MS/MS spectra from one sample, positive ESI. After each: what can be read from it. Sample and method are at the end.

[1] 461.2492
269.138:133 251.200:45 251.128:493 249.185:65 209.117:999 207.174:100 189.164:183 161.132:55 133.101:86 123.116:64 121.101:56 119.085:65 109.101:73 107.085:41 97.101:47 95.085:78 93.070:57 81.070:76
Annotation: Low-mass fragments fit 161.132 C12H17+, 133.101 C10H13+, 123.116 C9H15+, 121.101 C9H13+, 119.085 C9H11+, 109.101 C8H13+, 95.085 C7H11+, 93.070 C7H9+, 81.070 C6H9+. Retention time: 4.4 min.

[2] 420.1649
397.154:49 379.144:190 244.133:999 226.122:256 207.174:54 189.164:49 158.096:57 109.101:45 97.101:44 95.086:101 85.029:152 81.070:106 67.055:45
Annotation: Ion C21H26NO8+, likely [M+H]+ of C21H25NO8; structure open. Retention time: 4.4 min.
Annotated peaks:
- m/z 67.055 C5H7+
- m/z 81.070 C6H9+
- m/z 85.029 C4H5O2+
- m/z 95.086 C7H11+
- m/z 97.101 C7H13+
- m/z 109.101 C8H13+
- m/z 158.096 C11H12N+
- m/z 189.164 C14H21+
- m/z 226.122 C15H16NO+
- m/z 244.133 C15H18NO2+

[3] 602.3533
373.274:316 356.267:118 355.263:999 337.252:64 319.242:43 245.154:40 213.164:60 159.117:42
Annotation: Ion formula C30H52NO11+; adduct and structure open. Much of the strong signal is not assigned to this ion. Retention time: 4.5 min.

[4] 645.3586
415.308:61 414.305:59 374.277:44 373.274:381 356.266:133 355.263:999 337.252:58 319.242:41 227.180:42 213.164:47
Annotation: Candidate ion formulas, none certain: C31H53N2O12+ 0.19. Retention time: 4.5 min.

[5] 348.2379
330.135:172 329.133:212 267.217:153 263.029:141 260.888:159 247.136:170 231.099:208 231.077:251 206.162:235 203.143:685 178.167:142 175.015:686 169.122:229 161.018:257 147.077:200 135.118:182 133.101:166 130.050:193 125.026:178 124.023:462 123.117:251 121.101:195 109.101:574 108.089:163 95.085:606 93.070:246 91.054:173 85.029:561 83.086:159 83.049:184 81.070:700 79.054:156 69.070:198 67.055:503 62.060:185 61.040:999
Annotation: Low-mass fragments fit 169.122 C10H17O2+, 133.101 C10H13+, 130.050 C5H8NO3+, 123.117 C9H15+, 121.101 C9H13+, 109.101 C8H13+, 95.085 C7H11+, 93.070 C7H9+, 91.054 C7H7+, 85.029 C4H5O2+, 83.086 C6H11+, 83.049 C5H7O+, 81.070 C6H9+, 79.054 C6H7+, 69.070 C5H9+, 67.055 C5H7+, 62.060 C2H8NO+. Retention time: 4.6 min.

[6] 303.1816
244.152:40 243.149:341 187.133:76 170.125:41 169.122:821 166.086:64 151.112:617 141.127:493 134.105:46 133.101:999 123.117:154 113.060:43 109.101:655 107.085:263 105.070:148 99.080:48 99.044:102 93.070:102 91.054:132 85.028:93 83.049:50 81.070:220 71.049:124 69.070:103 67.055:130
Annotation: Ion C15H27O6+, likely [M+H]+ of C15H26O6; structure open. Retention time: 4.6 min.
Annotated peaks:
- m/z 67.055 C5H7+
- m/z 69.070 C5H9+
- m/z 71.049 C4H7O+
- m/z 81.070 C6H9+
- m/z 83.049 C5H7O+
- m/z 85.028 C4H5O2+
- m/z 91.054 C7H7+
- m/z 93.070 C7H9+
- m/z 99.044 C5H7O2+
- m/z 99.080 C6H11O+
- m/z 105.070 C8H9+
- m/z 107.085 C8H11+
- m/z 109.101 C8H13+
- m/z 113.060 C6H9O2+
- m/z 123.117 C9H15+
- m/z 133.101 C10H13+
- m/z 141.127 C9H17O+
- m/z 151.112 C10H15O+
- m/z 169.122 C10H17O2+
- m/z 187.133 C10H19O3+

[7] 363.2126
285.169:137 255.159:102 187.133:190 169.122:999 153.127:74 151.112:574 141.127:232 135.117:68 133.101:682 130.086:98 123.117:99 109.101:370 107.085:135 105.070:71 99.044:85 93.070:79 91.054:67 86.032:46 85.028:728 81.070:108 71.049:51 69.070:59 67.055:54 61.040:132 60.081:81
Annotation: Candidate ion formulas, none certain: C16H31N2O7+ 0.67. Under C16H31N2O7+: main product ions: 285.169 C15H25O5+, 255.159 C14H23O4+, 187.133 C10H19O3+, 169.122 C10H17O2+, 153.127 C10H17O+, 151.112 C10H15O+, 141.127 C9H17O+, 135.117 C10H15+, 133.101 C10H13+, 130.086 C6H12NO2+, 123.117 C9H15+, 109.101 C8H13+, 107.085 C8H11+, 105.070 C8H9+, 99.044 C5H7O2+, 93.070 C7H9+, 91.054 C7H7+, 85.028 C4H5O2+, 81.070 C6H9+, 71.049 C4H7O+, 69.070 C5H9+, 67.055 C5H7+, 60.081 C3H10N+. Retention time: 4.6 min.

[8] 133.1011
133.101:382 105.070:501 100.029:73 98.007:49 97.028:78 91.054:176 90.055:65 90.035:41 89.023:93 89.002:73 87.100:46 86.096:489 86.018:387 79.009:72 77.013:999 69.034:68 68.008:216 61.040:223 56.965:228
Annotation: Losses from the precursor: C2H4 to 105.070, C3H6 to 91.054. Low-mass fragments fit 105.070 C8H9+, 91.054 C7H7+. Retention time: 4.6 min.

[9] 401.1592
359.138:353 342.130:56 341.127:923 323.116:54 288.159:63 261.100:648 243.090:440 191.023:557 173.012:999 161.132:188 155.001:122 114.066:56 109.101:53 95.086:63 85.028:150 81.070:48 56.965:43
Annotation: Low-mass fragments fit 161.132 C12H17+, 114.066 C4H8N3O+, 109.101 C8H13+, 95.086 C7H11+, 85.028 C4H5O2+. Retention time: 4.6 min.

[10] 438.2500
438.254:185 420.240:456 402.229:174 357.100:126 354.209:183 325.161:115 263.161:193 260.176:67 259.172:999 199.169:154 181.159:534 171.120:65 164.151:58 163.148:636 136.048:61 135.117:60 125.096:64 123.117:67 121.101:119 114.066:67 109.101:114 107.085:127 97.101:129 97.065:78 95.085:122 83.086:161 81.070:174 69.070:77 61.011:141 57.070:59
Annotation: Losses from the precursor: H2O to 420.240, 2 H2O to 402.229. Low-mass fragments fit 163.148 C12H19+, 135.117 C10H15+, 125.096 C8H13O+, 123.117 C9H15+, 121.101 C9H13+, 114.066 C4H8N3O+, 109.101 C8H13+, 107.085 C8H11+, 97.101 C7H13+, 97.065 C6H9O+, 95.085 C7H11+, 83.086 C6H11+, 81.070 C6H9+, 69.070 C5H9+, 57.070 C4H9+. Candidate ion formulas, none certain: C20H40NO7S+ 0.16. Retention time: 4.6 min.

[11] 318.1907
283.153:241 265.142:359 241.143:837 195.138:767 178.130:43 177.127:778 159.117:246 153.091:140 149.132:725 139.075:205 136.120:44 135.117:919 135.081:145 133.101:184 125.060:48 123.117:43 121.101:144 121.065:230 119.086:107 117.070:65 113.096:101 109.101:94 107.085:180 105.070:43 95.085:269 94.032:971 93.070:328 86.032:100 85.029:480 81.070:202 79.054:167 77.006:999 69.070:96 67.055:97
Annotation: Ion formula probably C15H28NO6+. Retention time: 4.6 min.
Annotated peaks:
- m/z 67.055 C5H7+
- m/z 69.070 C5H9+
- m/z 79.054 C6H7+
- m/z 81.070 C6H9+
- m/z 85.029 C4H5O2+
- m/z 93.070 C7H9+
- m/z 95.085 C7H11+
- m/z 105.070 C8H9+
- m/z 107.085 C8H11+
- m/z 109.101 C8H13+
- m/z 113.096 C7H13O+
- m/z 117.070 C9H9+
- m/z 119.086 C9H11+
- m/z 121.065 C8H9O+
- m/z 121.101 C9H13+
- m/z 123.117 C9H15+
- m/z 125.060 C7H9O2+
- m/z 133.101 C10H13+
- m/z 135.081 C9H11O+
- m/z 135.117 C10H15+
- m/z 139.075 C8H11O2+
- m/z 149.132 C11H17+
- m/z 153.091 C9H13O2+
- m/z 159.117 C12H15+
- m/z 177.127 C12H17O+
- m/z 195.138 C12H19O2+
- m/z 241.143 C13H21O4+
- m/z 265.142 C15H21O4+
- m/z 283.153 C15H23O5+

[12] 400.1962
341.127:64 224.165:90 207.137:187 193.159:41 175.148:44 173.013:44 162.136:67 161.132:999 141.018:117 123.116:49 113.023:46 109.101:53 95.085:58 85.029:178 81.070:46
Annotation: [M+NH4]+ of C19H26O8; a weak lead is CC(C)Cc1ccc(C(C)C(=O)OC2OC(C(=O)O)C(O)C(O)C2O)cc1 or something close to it. Retention time: 4.6 min.
Annotated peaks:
- m/z 81.070 C6H9+
- m/z 85.029 C4H5O2+
- m/z 95.085 C7H11+
- m/z 109.101 C8H13+
- m/z 113.023 C5H5O3+
- m/z 123.116 C9H15+
- m/z 141.018 C6H5O4+
- m/z 161.132 C12H17+
- m/z 175.148 C13H19+
- m/z 193.159 C13H21O+
- m/z 207.137 C13H19O2+
- m/z 224.165 C13H22NO2+
Candidates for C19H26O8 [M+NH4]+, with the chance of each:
- CC(C)Cc1ccc(C(C)C(=O)OC2OC(C(=O)O)C(O)C(O)C2O)cc1 (67%)
- none of these (33%)

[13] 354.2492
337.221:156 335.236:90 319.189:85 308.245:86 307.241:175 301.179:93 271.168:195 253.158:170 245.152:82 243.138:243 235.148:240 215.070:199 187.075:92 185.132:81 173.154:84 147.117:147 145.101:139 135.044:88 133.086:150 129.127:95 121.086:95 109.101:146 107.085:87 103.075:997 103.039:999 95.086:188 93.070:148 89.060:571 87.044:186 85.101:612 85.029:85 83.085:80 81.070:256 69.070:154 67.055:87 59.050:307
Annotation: Ion C16H36NO7+, likely [M+NH4]+ of C16H32O7; structure open. This scan alone may not settle the call. Retention time: 4.6 min.
Annotated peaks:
- m/z 59.050 C3H7O+
- m/z 67.055 C5H7+
- m/z 69.070 C5H9+
- m/z 81.070 C6H9+
- m/z 83.085 C6H11+
- m/z 85.029 C4H5O2+
- m/z 85.101 C6H13+
- m/z 87.044 C4H7O2+
- m/z 89.060 C4H9O2+
- m/z 93.070 C7H9+
- m/z 95.086 C7H11+
- m/z 103.039 C4H7O3+
- m/z 103.075 C5H11O2+
- m/z 107.085 C8H11+
- m/z 109.101 C8H13+
- m/z 121.086 C5H13O3+
- m/z 129.127 C8H17O+
- m/z 133.086 C6H13O3+
- m/z 135.044 C8H7O2+
- m/z 145.101 C11H13+
- m/z 147.117 C11H15+
- m/z 173.154 C10H21O2+
- m/z 185.132 C14H17+
- m/z 337.221 C16H33O7+
Candidates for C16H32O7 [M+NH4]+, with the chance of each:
- 2-[2-[2-[2-(2-hexoxyethoxy)ethoxy]ethoxy]ethoxy]acetic acid, CCCCCCOCCOCCOCCOCCOCC(=O)O (35%)
- none of these (65%)

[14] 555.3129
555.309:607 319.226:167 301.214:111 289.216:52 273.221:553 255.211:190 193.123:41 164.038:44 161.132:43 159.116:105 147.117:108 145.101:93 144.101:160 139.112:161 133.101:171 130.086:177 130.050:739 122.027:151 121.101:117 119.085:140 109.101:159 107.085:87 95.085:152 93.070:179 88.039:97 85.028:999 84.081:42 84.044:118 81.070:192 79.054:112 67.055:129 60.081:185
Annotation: Low-mass fragments fit 159.116 C12H15+, 147.117 C11H15+, 145.101 C11H13+, 139.112 C9H15O+, 133.101 C10H13+, 130.086 C6H12NO2+, 130.050 C5H8NO3+, 121.101 C9H13+, 119.085 C9H11+, 109.101 C8H13+, 107.085 C8H11+, 95.085 C7H11+, 93.070 C7H9+, 88.039 C3H6NO2+, 85.028 C4H5O2+, 84.044 C4H6NO+, 81.070 C6H9+, 79.054 C6H7+, 67.055 C5H7+, 60.081 C3H10N+. Retention time: 4.7 min.

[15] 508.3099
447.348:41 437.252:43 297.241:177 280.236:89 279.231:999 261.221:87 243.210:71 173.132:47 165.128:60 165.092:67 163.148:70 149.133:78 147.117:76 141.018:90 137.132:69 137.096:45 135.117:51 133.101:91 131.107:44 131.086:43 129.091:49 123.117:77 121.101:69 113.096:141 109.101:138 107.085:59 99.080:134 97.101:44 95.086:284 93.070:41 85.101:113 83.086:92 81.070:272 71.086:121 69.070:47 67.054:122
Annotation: Ion C24H46NO10+, likely [M+NH4]+ of C24H42O10; structure open. This scan alone may not settle the call. Retention time: 4.7 min.
Annotated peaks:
- m/z 67.054 C5H7+
- m/z 69.070 C5H9+
- m/z 71.086 C5H11+
- m/z 81.070 C6H9+
- m/z 83.086 C6H11+
- m/z 85.101 C6H13+
- m/z 93.070 C7H9+
- m/z 95.086 C7H11+
- m/z 97.101 C7H13+
- m/z 99.080 C6H11O+
- m/z 107.085 C8H11+
- m/z 109.101 C8H13+
- m/z 113.096 C7H13O+
- m/z 121.101 C9H13+
- m/z 123.117 C9H15+
- m/z 129.091 C7H13O2+
- m/z 131.086 C10H11+
- m/z 131.107 C7H15O2+
- m/z 133.101 C10H13+
- m/z 135.117 C10H15+
- m/z 137.096 C9H13O+
- m/z 137.132 C10H17+
- m/z 141.018 C6H5O4+
- m/z 147.117 C11H15+
- m/z 149.133 C11H17+
- m/z 163.148 C12H19+
- m/z 165.092 C10H13O2+
- m/z 165.128 C11H17O+
- m/z 173.132 C13H17+
- m/z 243.210 C18H27+
- m/z 261.221 C18H29O+
- m/z 279.231 C18H31O2+
- m/z 437.252 C24H37O7+
Candidates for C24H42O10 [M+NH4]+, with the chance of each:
- 12-Hydroxy-13-O-glucuronoside-octadec-9Z-enoate, CCCCCC(O)C(CC=CCCCCCCCC(=O)O)OC1OC(C(=O)O)C(O)C(O)C1O (8%)
- 12-O-Glucuronoside-13-hydroxyoctadec-9Z-enoate, CCCCCC(OC1OC(C(=O)O)C(O)C(O)C1O)C(O)CC=CCCCCCCCC(=O)O (8%)
- 9-Hydroxy-10-O-glucuronoside-12Z-octadecenoate, CCCCCC=CCC(OC1OC(C(=O)O)C(O)C(O)C1O)C(O)CCCCCCCC(=O)O (4%)
- 10-Hydroxy-octadec-12Z-enoate-9-glucuronide, CCCCCC=CCC(O)C(CCCCCCCC(=O)O)OC1OC(C(=O)O)C(O)C(O)C1O (3%)
- none of these (77%)

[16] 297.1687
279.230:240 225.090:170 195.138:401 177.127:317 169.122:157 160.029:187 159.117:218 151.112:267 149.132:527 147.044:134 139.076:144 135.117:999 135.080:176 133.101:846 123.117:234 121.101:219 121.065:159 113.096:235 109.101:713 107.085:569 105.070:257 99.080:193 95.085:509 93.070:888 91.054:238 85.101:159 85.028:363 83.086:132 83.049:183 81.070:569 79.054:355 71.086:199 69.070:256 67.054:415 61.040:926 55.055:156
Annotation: Losses from the precursor: C6H10O4 to 151.112, C6H10O5 to 135.117. Low-mass fragments fit 169.122 C10H17O2+, 159.117 C12H15+, 151.112 C10H15O+, 149.132 C11H17+, 139.076 C8H11O2+, 135.117 C10H15+, 133.101 C10H13+, 123.117 C9H15+, 121.101 C9H13+, 121.065 C8H9O+, 113.096 C7H13O+, 109.101 C8H13+, 107.085 C8H11+, 105.070 C8H9+, 99.080 C6H11O+, 95.085 C7H11+, 93.070 C7H9+, 91.054 C7H7+, 85.101 C6H13+, 85.028 C4H5O2+, 83.086 C6H11+, 83.049 C5H7O+, 81.070 C6H9+, 79.054 C6H7+, 71.086 C5H11+, 69.070 C5H9+, 67.054 C5H7+, 55.055 C4H7+. Retention time: 4.7 min.

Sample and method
Source: Homo sapiens
Mass spectrometer: Q Exactive
Preparation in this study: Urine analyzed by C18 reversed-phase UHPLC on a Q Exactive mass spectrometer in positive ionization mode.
Material: urine
Method: C18 RP-UHPLC positive mode, Q Exactive
Clinical group: type 1 diabetes
Project: SEED Grants - - Urine
